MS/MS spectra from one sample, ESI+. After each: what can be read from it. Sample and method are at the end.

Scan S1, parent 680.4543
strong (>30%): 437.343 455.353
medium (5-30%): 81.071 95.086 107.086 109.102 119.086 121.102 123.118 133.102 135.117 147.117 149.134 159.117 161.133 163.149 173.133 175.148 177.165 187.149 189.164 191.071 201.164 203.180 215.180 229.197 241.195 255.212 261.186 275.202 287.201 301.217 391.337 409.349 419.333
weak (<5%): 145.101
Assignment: Formula candidates: C41H62NO7+ (100% of fragment height). Low-mass fragments fit 163.149 C12H19+, 149.134 C11H17+, 147.117 C11H15+, 135.117 C10H15+, 133.102 C10H13+, 123.118 C9H15+, 119.086 C9H11+, 109.102 C8H13+, 107.086 C8H11+, 95.086 C7H11+, 81.071 C6H9+. It comes off at 5.1 min.

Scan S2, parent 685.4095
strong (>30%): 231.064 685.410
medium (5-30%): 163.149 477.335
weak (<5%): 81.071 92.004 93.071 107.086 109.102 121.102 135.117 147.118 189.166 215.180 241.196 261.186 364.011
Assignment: Formula candidates: C36H62O10P+ (94% of fragment height). Low-mass fragments fit 163.149 C12H19+. It comes off at 5.1 min.

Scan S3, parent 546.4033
strong (>30%): 71.087 [C5H11+] 89.061 121.066 [C8H9O+] 133.087 529.376 [C29H53O8+ loss of NH3] 546.403 [C29H56NO8+ precursor]
medium (5-30%): 57.071 [C4H9+] 85.102 [C6H13+] 87.045 [C4H7O2+] 93.071 [C7H9+] 95.086 [C7H11+] 147.081 [C10H11O+] 165.092 [C10H13O2+] 177.113 209.118 [C12H17O3+] 247.207 [C17H27O+] 291.233 [C19H31O2+] 403.233 [C20H35O8+]
weak (<5%): 91.055 [C7H7+] 107.086 [C8H11+] 119.050 119.086 149.097 [C10H13O+] 163.112 177.127 335.260 382.704
Assignment: Tentatively CCCCCCCCCc1ccc(OCCOCCOCCOCCOCCOCCOCCO)cc1 (C29H52O8, [M+NH4]+). Confidence 0.56. It comes off at 5.1 min.
Ranked candidates for C29H52O8 [M+NH4]+: CCCCCCCCCc1ccc(OCCOCCOCCOCCOCCOCCOCCO)cc1 0.56; CCCCCCC(C)(C)c1ccc(OCCOCCOCCOCCOCCOCCOCCO)cc1 0.09; CCC(C)CCC(CC)c1ccc(OCCOCCOCCOCCOCCOCCOCCO)cc1 0.04; none of these 0.31

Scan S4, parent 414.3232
strong (>30%): 71.087 [C5H11+] 89.061 121.065 [C8H9O+] 165.092 [C10H13O2+] 271.155 [C14H23O5+] 397.296 [C23H41O5+ loss of NH3]
medium (5-30%): 57.071 [C4H9+] 85.102 [C6H13+] 93.071 [C7H9+] 133.087 147.081 [C10H11O+] 177.113 209.118 [C12H17O3+] 247.207 291.233
weak (<5%): 91.055
Assignment: Likely formula C23H40O5 ([M+NH4]+, ion C23H44NO5+). Confidence 0.98. It comes off at 5.1 min.
Ranked candidates for C23H40O5 [M+NH4]+: CCCCCCC(C)(C)c1ccc(OCCOCCOCCOCCO)cc1 0.30; none of these 0.70

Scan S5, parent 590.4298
strong (>30%): 71.087 [C5H11+] 89.061 133.087 573.403 [C31H57O9+ loss of NH3] 590.429 [C31H60NO9+ precursor]
medium (5-30%): 57.071 [C4H9+] 85.102 [C6H13+] 87.045 [C4H7O2+] 121.066 [C8H9O+] 147.081 [C10H11O+] 165.092 [C10H13O2+] 177.113 247.207 [C17H27O+] 291.233 [C19H31O2+] 335.262 447.261 [C22H39O9+]
weak (<5%): 91.055 92.009 93.071 109.102 119.050 119.087 121.102 131.071 135.081 149.097 209.119 211.134 221.141 529.385
Assignment: Tentatively CCCCCCCCCc1ccc(OCCOCCOCCOCCOCCOCCOCCOCCO)cc1 or a related isomer (C31H56O9, [M+NH4]+). Class: Phenol ethers. Confidence 0.52. It comes off at 5.2 min.
Ranked candidates for C31H56O9 [M+NH4]+: CCCCCCCCCc1ccc(OCCOCCOCCOCCOCCOCCOCCOCCO)cc1 0.42; CCCCCCC(C)(C)c1ccc(OCCOCCOCCOCCOCCOCCOCCOCCO)cc1 0.07; CCC(C)CCC(CC)c1ccc(OCCOCCOCCOCCOCCOCCOCCOCCO)cc1 0.03; none of these 0.48

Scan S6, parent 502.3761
strong (>30%): 71.087 [C5H11+] 89.061 121.066 [C8H9O+] 133.087 359.208 [C18H31O7+] 485.349 [C27H49O7+ loss of NH3] 502.376 [C27H52NO7+ precursor]
medium (5-30%): 57.071 [C4H9+] 85.102 [C6H13+] 87.045 [C4H7O2+] 147.081 [C10H11O+] 165.092 [C10H13O2+] 177.113 209.118 [C12H17O3+] 247.207 [C17H27O+] 291.233
weak (<5%): 69.071 91.055 93.071 95.086 107.086 109.102 119.086 149.097 163.113 271.154 335.261 439.322
Assignment: Tentatively CCCCCCCCCc1ccc(OCCOCCOCCOCCOCCOCCO)cc1 or a related isomer (C27H48O7, [M+NH4]+). Class: Benzene and substituted derivatives. Confidence 0.51. It comes off at 5.2 min.
Ranked candidates for C27H48O7 [M+NH4]+: CCCCCCC(C)(C)c1ccc(OCCOCCOCCOCCOCCOCCO)cc1 0.21; CCCCCCCCCc1ccc(OCCOCCOCCOCCOCCOCCO)cc1 0.14; none of these 0.65

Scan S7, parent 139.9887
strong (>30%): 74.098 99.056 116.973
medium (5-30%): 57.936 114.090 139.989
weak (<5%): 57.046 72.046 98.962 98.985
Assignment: Likely inorganic or metal-containing ion. This scan alone may not settle the call. Confidence 0.78. It comes off at 5.2 min.

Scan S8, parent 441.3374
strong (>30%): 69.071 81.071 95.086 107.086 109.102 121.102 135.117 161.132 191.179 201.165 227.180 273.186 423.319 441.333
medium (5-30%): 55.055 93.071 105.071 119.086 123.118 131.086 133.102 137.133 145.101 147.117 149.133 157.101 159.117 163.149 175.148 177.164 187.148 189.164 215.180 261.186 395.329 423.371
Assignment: Low-mass fragments fit 163.149 C12H19+, 159.117 C12H15+, 135.117 C10H15+, 123.118 C9H15+, 119.086 C9H11+, 109.102 C8H13+, 107.086 C8H11+, 105.071 C8H9+, 95.086 C7H11+, 93.071 C7H9+, 81.071 C6H9+, 69.071 C5H9+, 55.055 C4H7+. It comes off at 5.2 min.

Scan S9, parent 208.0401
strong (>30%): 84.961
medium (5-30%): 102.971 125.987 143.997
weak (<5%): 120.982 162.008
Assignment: Reads as calcium adduct ion (CaC7H10N3O2+). Confidence 0.80. It comes off at 5.2 min.

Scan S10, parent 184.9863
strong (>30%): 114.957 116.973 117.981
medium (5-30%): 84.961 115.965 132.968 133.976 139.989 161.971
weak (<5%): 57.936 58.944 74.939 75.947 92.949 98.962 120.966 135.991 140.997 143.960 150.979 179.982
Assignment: Likely inorganic or metal-containing ion. Confidence 0.80. It comes off at 5.2 min.

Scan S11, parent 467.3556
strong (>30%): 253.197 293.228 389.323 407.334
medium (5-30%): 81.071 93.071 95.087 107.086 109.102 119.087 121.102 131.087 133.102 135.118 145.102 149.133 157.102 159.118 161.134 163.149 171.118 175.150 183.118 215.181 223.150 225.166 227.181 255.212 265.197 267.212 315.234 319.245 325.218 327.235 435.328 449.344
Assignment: Formula candidates: C31H47O3+ (100% of fragment height). Under C31H47O3+: main product ions: 449.344 C31H45O2+, 435.328 C30H43O2+, 407.334 C29H43O+, 389.323 C29H41+, 327.235 C22H31O2+, 325.218 C22H29O2+, 319.245 C24H31+, 315.234 C21H31O2+, 293.228 C22H29+, 267.212 C20H27+, 265.197 C20H25+, 255.212 C19H27+, 253.197 C19H25+, 227.181 C17H23+, 225.166 C17H21+, 223.150 C17H19+, 215.181 C16H23+, 183.118 C14H15+, 175.150 C13H19+, 171.118 C13H15+, 163.149 C12H19+, 161.134 C12H17+, 159.118 C12H15+, 157.102 C12H13+, 149.133 C11H17+, 145.102 C11H13+, 135.118 C10H15+, 133.102 C10H13+, 131.087 C10H11+, 119.087 C9H11+, 109.102 C8H13+, 107.086 C8H11+, 95.087 C7H11+, 93.071 C7H9+, 81.071 C6H9+. Losses from the precursor: H2O to 449.344, C2H4O2 to 407.334. It comes off at 5.2 min.

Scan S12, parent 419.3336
strong (>30%): 95.087 [C7H11+] 419.333 [C30H43O+ precursor]
medium (5-30%): 67.055 [C5H7+] 69.071 [C5H9+] 81.071 [C6H9+] 93.071 [C7H9+] 105.071 [C8H9+] 107.087 [C8H11+] 109.102 [C8H13+] 119.087 [C9H11+] 121.102 123.118 [C9H15+] 131.087 [C10H11+] 133.102 [C10H13+] 135.118 [C10H15+] 137.061 143.086 [C11H11+] 145.102 [C11H13+] 147.118 [C11H15+] 149.133 [C11H17+] 157.103 [C12H13+] 159.118 [C12H15+] 161.134 [C12H17+] 171.118 [C13H15+] 173.134 [C13H17+] 183.118 [C14H15+] 185.134 [C14H17+] 197.134 [C15H17+] 199.150 [C15H19+] 213.165 [C16H21+] 225.165 [C17H21+] 227.180 [C17H23+] 269.192 [C19H25O+] 309.224 [C22H29O+] 311.239 [C22H31O+] 363.270 [C26H35O+ loss of C4H8]
Assignment: Best ion formula, uncertain: C30H43O+. Confidence 0.76. It comes off at 5.2 min.

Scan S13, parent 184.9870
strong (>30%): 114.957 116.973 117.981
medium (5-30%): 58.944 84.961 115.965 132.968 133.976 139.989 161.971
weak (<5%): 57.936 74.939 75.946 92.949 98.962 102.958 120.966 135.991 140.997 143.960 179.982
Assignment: Likely inorganic or metal-containing ion. Confidence 0.80. It comes off at 5.3 min.

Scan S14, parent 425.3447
strong (>30%): 203.144 [C14H19O+] 207.139 [C13H19O2+] 425.344 [C29H45O2+ precursor]
medium (5-30%): 69.071 [C5H9+] 81.071 [C6H9+] 83.086 [C6H11+] 89.061 93.071 [C7H9+] 95.087 [C7H11+] 105.071 [C8H9+] 107.086 [C8H11+] 109.102 [C8H13+] 119.087 [C9H11+] 121.102 123.118 [C9H15+] 133.087 133.102 [C10H13+] 135.117 [C10H15+] 137.133 [C10H17+] 147.117 [C11H15+] 149.097 [C10H13O+] 149.133 [C11H17+] 159.118 [C12H15+] 161.097 [C11H13O+] 161.133 [C12H17+] 189.128 [C13H17O+] 189.165 [C14H21+] 191.180 [C14H23+] 203.180 [C15H23+] 205.123 [C13H17O2+] 217.160 [C15H21O+] 217.195 [C16H25+] 239.150 240.153 355.264 [C24H35O2+ loss of C5H10] 407.333 [C29H43O+ loss of H2O]
Assignment: Likely formula C29H44O2 ([M+H]+, ion C29H45O2+). This scan alone may not settle the call. Confidence 0.79. It comes off at 5.3 min.
Ranked candidates for C29H44O2 [M+H]+: CC1(C)CCC2=C(C1)C1=CCC3C4(C)CCC(O)C(C)(C)C4CCC3(C)C1(C)CC2=O 0.14; CC1CC(=O)C2=C(C3=CCC4C5(C)CCC(O)C(C)(C)C5CCC4(C)C3(C)CC2)C1C 0.04; CC(C)C1CCC2=C1C1=CCC3C4(C)CCC(O)C(C)(C)C4CCC3(C)C1(C)CC2=O 0.03; none of these 0.79

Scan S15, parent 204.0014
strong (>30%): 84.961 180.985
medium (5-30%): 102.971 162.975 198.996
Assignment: Likely inorganic or metal-containing ion. Confidence 0.80. It comes off at 5.3 min.

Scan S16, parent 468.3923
strong (>30%): 89.061 133.087 283.176 [C12H27O7+]
medium (5-30%): 177.114 311.296 368.354 [C23H46NO2+] 451.364 [C24H51O7+ loss of NH3]
weak (<5%): 57.071 81.071 85.066 92.010 102.092 107.086 283.205 385.069 390.325
Assignment: Tentatively Hexaethylene glycol monododecyl ether, CCCCCCCCCCCCOCCOCCOCCOCCOCCOCCO or a related isomer (C24H50O7, [M+NH4]+). Confidence 0.66. It comes off at 5.3 min.
Ranked candidates for C24H50O7 [M+NH4]+: Hexaethylene glycol monododecyl ether, CCCCCCCCCCCCOCCOCCOCCOCCOCCOCCO 0.66; none of these 0.34

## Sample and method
Organism or sample type: Tabernaemontana crassa
Acquired on: Q Exactive
This injection: extract: ethyl acetate (100%); material: leaves; method: Q Exactive, reverse phase C18, ESI positive
Data set: sdiv ecometabolomics toydataset
Keywords: ecometabolomics
Repository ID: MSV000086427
